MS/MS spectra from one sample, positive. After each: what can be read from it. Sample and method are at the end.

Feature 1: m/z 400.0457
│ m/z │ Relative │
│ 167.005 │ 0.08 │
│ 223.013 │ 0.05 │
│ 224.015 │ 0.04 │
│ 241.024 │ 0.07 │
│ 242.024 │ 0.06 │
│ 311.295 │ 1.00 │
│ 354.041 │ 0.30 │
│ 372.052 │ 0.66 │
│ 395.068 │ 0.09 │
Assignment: Precursor loses CO to 372.052, CH2O2 to 354.041. RT = 10.0 min

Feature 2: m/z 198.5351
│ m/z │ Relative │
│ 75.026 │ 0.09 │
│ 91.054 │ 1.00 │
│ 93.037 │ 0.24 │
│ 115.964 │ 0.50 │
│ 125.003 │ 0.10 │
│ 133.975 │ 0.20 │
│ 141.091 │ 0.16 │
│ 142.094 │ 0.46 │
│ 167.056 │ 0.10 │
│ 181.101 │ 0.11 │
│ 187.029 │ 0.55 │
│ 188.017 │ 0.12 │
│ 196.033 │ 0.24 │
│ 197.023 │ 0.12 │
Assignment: Not annotated. RT = 10.0 min

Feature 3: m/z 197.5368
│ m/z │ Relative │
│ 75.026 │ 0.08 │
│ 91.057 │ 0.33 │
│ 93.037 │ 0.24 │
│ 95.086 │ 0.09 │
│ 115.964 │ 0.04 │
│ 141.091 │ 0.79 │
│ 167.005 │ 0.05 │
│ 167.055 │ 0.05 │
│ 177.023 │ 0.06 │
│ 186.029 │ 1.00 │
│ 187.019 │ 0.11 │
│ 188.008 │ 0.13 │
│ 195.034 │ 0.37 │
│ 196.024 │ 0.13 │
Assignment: Unknown. RT = 9.9 min

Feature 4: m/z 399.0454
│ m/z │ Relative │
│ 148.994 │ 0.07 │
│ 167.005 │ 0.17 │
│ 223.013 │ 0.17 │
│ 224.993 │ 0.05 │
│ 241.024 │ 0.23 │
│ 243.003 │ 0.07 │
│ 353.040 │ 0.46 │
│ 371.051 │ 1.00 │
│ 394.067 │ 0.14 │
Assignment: Precursor loses CO to 371.051, CH2O2 to 353.040, C6H8O6 to 223.013. RT = 9.9 min

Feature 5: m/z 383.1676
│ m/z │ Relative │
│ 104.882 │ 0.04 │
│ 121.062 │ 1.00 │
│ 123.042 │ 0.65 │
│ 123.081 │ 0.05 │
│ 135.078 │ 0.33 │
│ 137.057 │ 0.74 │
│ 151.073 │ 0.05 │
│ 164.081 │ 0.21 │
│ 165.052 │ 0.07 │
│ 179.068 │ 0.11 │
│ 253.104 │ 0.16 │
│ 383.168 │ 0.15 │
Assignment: Tentative composition C17H28NaO8+. A better scan would help confirm this. Confidence 0.71. RT = 9.8 min.
Fragment ions: 383.168: precursor; 253.104: C11H18NaO5+; 179.068: C8H12NaO3+; 165.052: C7H10NaO3+; 151.073: C7H12NaO2+; 137.057: C6H10NaO2+; 135.078: C7H12NaO+; 123.081: C8H11O+; 123.042: C5H8NaO2+; 121.062: C6H10NaO+

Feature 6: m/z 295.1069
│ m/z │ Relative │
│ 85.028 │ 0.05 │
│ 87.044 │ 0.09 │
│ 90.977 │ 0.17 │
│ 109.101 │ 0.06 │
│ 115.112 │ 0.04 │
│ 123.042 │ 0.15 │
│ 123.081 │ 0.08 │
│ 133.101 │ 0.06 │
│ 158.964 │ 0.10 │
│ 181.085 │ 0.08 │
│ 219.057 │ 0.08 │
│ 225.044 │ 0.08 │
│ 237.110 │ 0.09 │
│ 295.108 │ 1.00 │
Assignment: Small ions: 133.101 C10H13+, 123.081 C8H11O+, 115.112 C7H15O+, 109.101 C8H13+, 87.044 C4H7O2+, 85.028 C4H5O2+. RT = 9.9 min

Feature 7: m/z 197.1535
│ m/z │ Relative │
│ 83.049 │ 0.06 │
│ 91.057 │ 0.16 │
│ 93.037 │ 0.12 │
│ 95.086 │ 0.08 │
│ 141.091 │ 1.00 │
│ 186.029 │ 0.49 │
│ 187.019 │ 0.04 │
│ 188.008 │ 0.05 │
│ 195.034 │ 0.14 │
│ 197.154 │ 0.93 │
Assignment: C12H21O2+; most likely C12H20O2 as [M+H]+. No structure assigned. Confidence 0.88. RT = 9.9 min.
Fragment ions: 197.154: precursor; 141.091: C8H13O2+ (loss of C4H8); 95.086: C7H11+; 83.049: C5H7O+

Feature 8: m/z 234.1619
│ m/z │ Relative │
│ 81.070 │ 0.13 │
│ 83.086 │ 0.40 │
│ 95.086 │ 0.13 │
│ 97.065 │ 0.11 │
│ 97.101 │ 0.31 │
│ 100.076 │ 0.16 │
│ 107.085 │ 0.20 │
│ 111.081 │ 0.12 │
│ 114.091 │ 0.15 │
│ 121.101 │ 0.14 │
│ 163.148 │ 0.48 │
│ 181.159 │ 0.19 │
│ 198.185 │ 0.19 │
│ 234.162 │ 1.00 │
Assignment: Tentative composition C12H25ClNO+. Confidence 0.79. RT = 9.8 min.
Fragment ions: 234.162: precursor; 198.185: C12H24NO+ (loss of HCl); 121.101: C9H13+; 114.091: C6H12NO+; 111.081: C7H11O+; 107.085: C8H11+; 100.076: C5H10NO+; 97.101: C7H13+; 97.065: C6H9O+; 95.086: C7H11+; 83.086: C6H11+; 81.070: C6H9+

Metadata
Source given for the study: environmental samples
Acquired on: Q Exactive
Setting: oxycline
Material: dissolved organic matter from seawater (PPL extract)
Extract: solid phase extraction (PPL), methanol
Method: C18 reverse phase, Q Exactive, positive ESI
Data set: Lab ETNP 2017 and 2018
MassIVE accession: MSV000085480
